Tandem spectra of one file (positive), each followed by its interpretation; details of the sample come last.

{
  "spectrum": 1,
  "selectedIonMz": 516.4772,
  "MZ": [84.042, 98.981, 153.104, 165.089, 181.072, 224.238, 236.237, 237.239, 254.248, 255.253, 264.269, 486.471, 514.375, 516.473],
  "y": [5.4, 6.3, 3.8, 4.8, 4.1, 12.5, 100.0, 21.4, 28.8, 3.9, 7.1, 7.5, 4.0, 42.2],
  "annotation": ["", "", "", "C10H13O2+", "", "", "C16H30N+", "", "C16H32NO+", "", "C18H34N+", "", "", "C34H62NO2+ precursor"]
}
Best ion formula, uncertain: C34H62NO2+. Estimated probability 0.87. Retention time: 540 s.

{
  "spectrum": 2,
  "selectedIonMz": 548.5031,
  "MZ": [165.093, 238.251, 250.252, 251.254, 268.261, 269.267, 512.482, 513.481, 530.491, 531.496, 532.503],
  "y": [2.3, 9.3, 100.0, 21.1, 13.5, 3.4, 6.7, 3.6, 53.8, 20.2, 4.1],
  "annotation": ["", "C16H32N+", "C17H32N+", "", "C17H34NO+", "", "C35H62NO+ (2 H2O lost)", "", "C35H64NO2+ (H2O lost)", "", ""]
}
Tentatively the lipid Cer 35:3;O2 (C35H65NO3, [M+H]+). Estimated probability 0.51. Retention time: 554 s.

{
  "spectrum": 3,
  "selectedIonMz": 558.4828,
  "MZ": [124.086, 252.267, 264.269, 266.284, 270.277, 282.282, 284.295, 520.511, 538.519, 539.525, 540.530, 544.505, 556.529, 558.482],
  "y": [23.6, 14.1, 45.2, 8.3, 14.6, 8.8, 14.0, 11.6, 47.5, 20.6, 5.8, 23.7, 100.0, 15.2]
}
Composition C34H65NNaO3+; not identified further. This ion alone may not settle the call. Much of the strong signal is not assigned to this ion. Retention time: 565 s.

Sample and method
Source: Homo sapiens
Mass spectrometer: maXis
Study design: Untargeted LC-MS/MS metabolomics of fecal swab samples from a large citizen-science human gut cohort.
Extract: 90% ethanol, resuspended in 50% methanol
Clinical group: unhealthy (not otherwise specified)
Material: feces
Study: AmericanGut3K dataset
